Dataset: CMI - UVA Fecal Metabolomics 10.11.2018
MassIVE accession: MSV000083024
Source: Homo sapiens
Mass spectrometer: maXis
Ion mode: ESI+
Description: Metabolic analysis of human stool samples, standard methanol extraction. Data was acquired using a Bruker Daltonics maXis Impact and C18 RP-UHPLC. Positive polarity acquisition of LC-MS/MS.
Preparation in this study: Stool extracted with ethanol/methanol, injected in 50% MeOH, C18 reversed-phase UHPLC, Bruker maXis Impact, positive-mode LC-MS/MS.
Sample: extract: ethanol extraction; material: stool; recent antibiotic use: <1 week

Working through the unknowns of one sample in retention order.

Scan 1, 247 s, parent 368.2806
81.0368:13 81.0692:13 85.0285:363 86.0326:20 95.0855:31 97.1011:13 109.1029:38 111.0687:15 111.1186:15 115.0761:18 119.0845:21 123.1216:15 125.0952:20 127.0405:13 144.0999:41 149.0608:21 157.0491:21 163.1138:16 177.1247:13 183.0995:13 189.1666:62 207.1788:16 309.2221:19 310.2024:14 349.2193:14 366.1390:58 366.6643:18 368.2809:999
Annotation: Composition C21H38NO4+; not identified further. This scan alone may not settle the call. Estimated probability 0.92.
Annotated peaks: 368.2809 = C21H38NO4+ precursor | 149.0608 = C9H9O2+ | 115.0761 = C6H11O2+ | 95.0855 = C7H11+ | 85.0285 = C4H5O2+

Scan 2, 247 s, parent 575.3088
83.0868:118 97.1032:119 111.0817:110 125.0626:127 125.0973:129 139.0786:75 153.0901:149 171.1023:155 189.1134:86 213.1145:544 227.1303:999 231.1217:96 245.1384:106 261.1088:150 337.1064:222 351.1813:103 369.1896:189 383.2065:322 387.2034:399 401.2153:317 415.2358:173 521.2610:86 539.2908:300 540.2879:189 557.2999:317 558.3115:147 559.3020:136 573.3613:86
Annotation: Composition C28H47O12+; not identified further. This scan alone may not settle the call.

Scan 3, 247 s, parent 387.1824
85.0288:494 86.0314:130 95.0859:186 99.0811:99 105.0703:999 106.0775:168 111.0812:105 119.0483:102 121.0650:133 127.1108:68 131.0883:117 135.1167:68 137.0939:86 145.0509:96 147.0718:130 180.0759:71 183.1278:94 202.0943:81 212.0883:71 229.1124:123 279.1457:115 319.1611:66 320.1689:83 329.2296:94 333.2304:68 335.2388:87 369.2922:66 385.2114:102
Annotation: C22H27O6+; most likely C22H26O6 as [M+H]+. No structure assigned. Estimated probability 0.81.
Ranked candidates for C22H26O6 [M+H]+: Cc1ccc(C2OC3COC(c4ccc(C)cc4)OC3C(C(O)CO)O2)cc1: 0.38 | Cc1cccc(C2OC3COC(c4cccc(C)c4)OC3C(C(O)CO)O2)c1: 0.14 | Cc1ccccc1C1OC2COC(c3ccccc3C)OC2C(C(O)CO)O1: 0.09 | Cc1ccc(C2OC3COC(c4ccccc4C)OC3C(C(O)CO)O2)cc1: 0.05 | something else: 0.34
Annotated peaks: 145.0509 = C6H9O4+ | 135.1167 = C10H15+ | 121.0650 = C8H9O+ | 111.0812 = C7H11O+ | 106.0775 = C8H10+• | 105.0703 = C8H9+ | 99.0811 = C6H11O+ | 95.0859 = C7H11+ | 85.0288 = C4H5O2+

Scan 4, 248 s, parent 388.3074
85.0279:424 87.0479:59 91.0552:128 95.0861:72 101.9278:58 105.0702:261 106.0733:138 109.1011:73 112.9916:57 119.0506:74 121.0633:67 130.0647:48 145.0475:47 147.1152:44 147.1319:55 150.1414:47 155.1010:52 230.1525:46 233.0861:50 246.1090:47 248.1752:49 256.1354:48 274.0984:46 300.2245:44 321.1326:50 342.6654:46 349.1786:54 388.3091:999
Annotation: Best ion formula, uncertain: C21H42NO5+.

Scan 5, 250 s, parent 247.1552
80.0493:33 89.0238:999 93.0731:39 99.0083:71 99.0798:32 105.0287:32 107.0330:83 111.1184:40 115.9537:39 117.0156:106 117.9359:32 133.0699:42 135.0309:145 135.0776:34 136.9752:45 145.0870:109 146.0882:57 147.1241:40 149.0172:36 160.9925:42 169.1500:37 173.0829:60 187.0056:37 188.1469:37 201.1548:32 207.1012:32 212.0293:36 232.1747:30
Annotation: C12H23O5+; most likely C12H22O5 as [M+H]+. No structure assigned. This scan alone may not settle the call. Estimated probability 0.77.
Ranked candidates for C12H22O5 [M+H]+: butyl 2-(2-butoxy-2-oxoethoxy)acetate, CCCCOC(=O)COCC(=O)OCCCC: 0.15 | dibutyl (s)-malate, CCCCOC(=O)CC(O)C(=O)OCCCC: 0.08 | something else: 0.77
Annotated peaks: 145.0870 = C7H13O3+ | 99.0083 = C4H3O3+ | 89.0238 = C3H5O3+

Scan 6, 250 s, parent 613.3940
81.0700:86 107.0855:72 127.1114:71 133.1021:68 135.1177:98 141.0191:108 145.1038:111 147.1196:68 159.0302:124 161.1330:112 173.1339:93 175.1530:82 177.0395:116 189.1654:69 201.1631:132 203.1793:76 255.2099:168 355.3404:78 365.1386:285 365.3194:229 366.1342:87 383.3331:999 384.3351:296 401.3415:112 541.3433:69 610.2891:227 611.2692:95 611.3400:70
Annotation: Best ion formula, uncertain: C33H57O10+. Estimated probability 0.61.
Ranked candidates for C33H56O10 [M+H]+: cholestane-3,7,12,25-tetrol-3-glucuronide, CC(CCCC(C)(C)O)C1CCC2C3C(O)CC4CC(OC5OC(C(=O)O)C(O)C(O)C5O)CCC4(C)C3CC(O)C12C: 0.20 | something else: 0.80
Annotated peaks: 401.3415 = C27H45O2+ | 383.3331 = C27H43O+ | 189.1654 = C14H21+ | 177.0395 = C6H9O6+ | 173.1339 = C13H17+ | 161.1330 = C12H17+ | 159.0302 = C6H7O5+ | 141.0191 = C6H5O4+ | 135.1177 = C10H15+ | 133.1021 = C10H13+ | 127.1114 = C8H15O+ | 107.0855 = C8H11+ | 81.0700 = C6H9+

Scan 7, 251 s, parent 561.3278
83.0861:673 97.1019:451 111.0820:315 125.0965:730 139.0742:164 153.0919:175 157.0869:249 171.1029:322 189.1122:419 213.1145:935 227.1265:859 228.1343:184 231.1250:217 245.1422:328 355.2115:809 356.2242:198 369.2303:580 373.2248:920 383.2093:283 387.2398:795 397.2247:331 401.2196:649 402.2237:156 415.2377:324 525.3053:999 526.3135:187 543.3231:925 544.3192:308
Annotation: Composition C28H49O11+; not identified further. Estimated probability 0.93.
Annotated peaks: 526.3135 = C28H46O9+• | 401.2196 = C20H33O8+ | 397.2247 = C21H33O7+ | 387.2398 = C20H35O7+ | 383.2093 = C20H31O7+ | 373.2248 = C19H33O7+ | 369.2303 = C20H33O6+ | 355.2115 = C19H31O6+ | 231.1250 = C11H19O5+ | 189.1122 = C9H17O4+ | 171.1029 = C9H15O3+ | 157.0869 = C8H13O3+ | 153.0919 = C9H13O2+ | 125.0965 = C8H13O+ | 97.1019 = C7H13+ | 83.0861 = C6H11+

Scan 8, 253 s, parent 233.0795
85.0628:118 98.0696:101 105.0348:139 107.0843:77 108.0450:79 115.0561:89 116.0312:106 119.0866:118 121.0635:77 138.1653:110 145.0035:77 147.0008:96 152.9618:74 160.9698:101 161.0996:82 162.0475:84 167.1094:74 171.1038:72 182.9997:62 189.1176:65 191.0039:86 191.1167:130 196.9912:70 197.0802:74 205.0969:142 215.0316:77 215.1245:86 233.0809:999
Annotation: Best ion formula, uncertain: C11H14NaO4+. This scan alone may not settle the call.

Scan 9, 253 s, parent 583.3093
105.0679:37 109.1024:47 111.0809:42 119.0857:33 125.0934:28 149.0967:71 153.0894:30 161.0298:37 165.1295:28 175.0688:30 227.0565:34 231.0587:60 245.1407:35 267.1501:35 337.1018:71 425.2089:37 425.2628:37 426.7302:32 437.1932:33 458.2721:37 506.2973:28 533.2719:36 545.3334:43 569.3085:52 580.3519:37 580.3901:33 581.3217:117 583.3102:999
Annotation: Best ion formula, uncertain: C28H48NaO11+. This ion alone may not settle the call.

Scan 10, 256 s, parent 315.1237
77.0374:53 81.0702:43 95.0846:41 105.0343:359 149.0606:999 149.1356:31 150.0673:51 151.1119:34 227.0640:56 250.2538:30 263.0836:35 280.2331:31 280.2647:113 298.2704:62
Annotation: Tentatively Diethylene glycol dibenzoate, O=C(OCCOCCOC(=O)c1ccccc1)c1ccccc1 (C18H18O5, [M+H]+). Class: Benzene and substituted derivatives. Estimated probability 0.52.
Ranked candidates for C18H18O5 [M+H]+: Diethylene glycol dibenzoate, O=C(OCCOCCOC(=O)c1ccccc1)c1ccccc1: 0.52 | something else: 0.48
Annotated peaks: 149.0606 = C9H9O2+ | 105.0343 = C7H5O+ | 81.0702 = C6H9+

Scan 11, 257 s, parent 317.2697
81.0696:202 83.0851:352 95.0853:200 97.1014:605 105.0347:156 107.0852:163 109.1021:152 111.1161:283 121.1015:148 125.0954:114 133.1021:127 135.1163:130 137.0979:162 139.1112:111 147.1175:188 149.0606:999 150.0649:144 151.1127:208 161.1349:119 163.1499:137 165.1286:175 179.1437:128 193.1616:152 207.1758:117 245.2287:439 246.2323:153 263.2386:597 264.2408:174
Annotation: Composition C18H37O4+; not identified further. Estimated probability 1.00.
Annotated peaks: 263.2386 = C18H31O+ (loss of 3 H2O) | 245.2287 = C18H29+ (loss of H8O4) | 165.1286 = C11H17O+ | 163.1499 = C12H19+ | 151.1127 = C10H15O+ | 147.1175 = C11H15+ | 133.1021 = C10H13+ | 121.1015 = C9H13+ | 109.1021 = C8H13+ | 107.0852 = C8H11+ | 97.1014 = C7H13+ | 95.0853 = C7H11+ | 83.0851 = C6H11+ | 81.0696 = C6H9+

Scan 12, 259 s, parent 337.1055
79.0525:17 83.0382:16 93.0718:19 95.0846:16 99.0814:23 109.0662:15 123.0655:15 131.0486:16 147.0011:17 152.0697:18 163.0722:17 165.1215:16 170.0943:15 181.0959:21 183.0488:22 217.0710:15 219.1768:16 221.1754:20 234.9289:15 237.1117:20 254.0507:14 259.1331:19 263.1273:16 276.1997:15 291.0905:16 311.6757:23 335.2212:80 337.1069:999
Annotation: Composition C18H18NaO5+; not identified further. This ion alone may not settle the call.

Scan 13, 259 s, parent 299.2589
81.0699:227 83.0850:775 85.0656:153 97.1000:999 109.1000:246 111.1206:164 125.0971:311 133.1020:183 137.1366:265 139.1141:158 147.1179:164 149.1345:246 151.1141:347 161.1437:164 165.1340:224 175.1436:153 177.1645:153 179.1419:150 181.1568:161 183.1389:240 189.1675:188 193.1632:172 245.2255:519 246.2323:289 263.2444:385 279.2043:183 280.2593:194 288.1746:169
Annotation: Best ion formula, uncertain: C18H35O3+. Some main peaks are unassigned, so the spectrum may be mixed.

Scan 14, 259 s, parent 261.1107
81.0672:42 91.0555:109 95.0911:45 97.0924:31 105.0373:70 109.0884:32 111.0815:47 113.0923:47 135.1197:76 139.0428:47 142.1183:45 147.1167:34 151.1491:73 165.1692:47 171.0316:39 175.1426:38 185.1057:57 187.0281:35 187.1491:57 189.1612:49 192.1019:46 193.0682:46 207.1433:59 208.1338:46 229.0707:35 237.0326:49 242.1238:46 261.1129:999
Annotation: Fragments with one fitting formula: 147.1167 C11H15+, 111.0815 C7H11O+. No confident formula. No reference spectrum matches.

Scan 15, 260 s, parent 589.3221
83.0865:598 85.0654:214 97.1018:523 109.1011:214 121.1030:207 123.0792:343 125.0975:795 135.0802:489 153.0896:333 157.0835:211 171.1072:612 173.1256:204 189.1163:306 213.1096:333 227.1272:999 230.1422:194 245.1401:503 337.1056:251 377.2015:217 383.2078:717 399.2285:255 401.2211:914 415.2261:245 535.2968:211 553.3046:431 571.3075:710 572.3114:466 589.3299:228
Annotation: Best ion formula, uncertain: C29H49O12+. This ion alone may not settle the call.

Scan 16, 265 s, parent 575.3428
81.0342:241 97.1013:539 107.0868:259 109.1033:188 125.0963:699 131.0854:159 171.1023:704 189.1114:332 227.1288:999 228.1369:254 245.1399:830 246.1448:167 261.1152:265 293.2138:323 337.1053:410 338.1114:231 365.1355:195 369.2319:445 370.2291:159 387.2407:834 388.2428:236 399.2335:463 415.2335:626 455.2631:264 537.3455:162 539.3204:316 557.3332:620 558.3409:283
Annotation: Best ion formula, uncertain: C29H51O11+.
Annotated peaks: 558.3409 = C29H50O10+• | 557.3332 = C29H49O10+ (loss of H2O) | 415.2335 = C21H35O8+ | 387.2407 = C20H35O7+ | 293.2138 = C18H29O3+ | 245.1399 = C12H21O5+ | 227.1288 = C12H19O4+ | 171.1023 = C9H15O3+ | 131.0854 = C10H11+ | 125.0963 = C8H13O+ | 107.0868 = C8H11+ | 97.1013 = C7H13+ | 81.0342 = C5H5O+

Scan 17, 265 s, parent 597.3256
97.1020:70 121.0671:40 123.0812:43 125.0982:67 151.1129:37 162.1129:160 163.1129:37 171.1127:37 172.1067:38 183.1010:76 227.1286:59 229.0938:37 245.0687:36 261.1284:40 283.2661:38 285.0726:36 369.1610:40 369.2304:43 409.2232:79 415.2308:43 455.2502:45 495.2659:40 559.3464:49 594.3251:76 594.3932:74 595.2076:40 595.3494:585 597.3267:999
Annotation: Best ion formula, uncertain: C29H50NaO11+. This ion alone may not settle the call.

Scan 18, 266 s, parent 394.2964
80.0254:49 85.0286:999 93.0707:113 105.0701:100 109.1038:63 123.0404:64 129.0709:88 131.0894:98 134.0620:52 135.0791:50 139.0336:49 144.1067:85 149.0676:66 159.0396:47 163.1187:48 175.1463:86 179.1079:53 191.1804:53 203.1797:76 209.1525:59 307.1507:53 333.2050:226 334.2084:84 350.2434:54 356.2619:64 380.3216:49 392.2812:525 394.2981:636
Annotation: Best ion formula, uncertain: C23H40NO4+. Estimated probability 0.90.
Annotated peaks: 394.2981 = C23H40NO4+ precursor | 203.1797 = C15H23+ | 191.1804 = C14H23+ | 179.1079 = C11H15O2+ | 129.0709 = C10H9+ | 105.0701 = C8H9+ | 93.0707 = C7H9+ | 85.0286 = C4H5O2+

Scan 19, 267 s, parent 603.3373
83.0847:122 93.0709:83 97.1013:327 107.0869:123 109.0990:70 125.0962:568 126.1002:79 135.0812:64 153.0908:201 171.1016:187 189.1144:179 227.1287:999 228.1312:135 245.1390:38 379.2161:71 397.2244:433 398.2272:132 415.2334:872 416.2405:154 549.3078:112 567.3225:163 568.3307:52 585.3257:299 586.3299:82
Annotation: Best ion formula, uncertain: C30H51O12+.
Annotated peaks: 549.3078 = C30H45O9+ (loss of 3 H2O) | 416.2405 = C21H36O8+• | 415.2334 = C21H35O8+ | 397.2244 = C21H33O7+ | 227.1287 = C12H19O4+ | 171.1016 = C9H15O3+ | 153.0908 = C9H13O2+ | 135.0812 = C9H11O+ | 125.0962 = C8H13O+ | 107.0869 = C8H11+ | 97.1013 = C7H13+ | 93.0709 = C7H9+
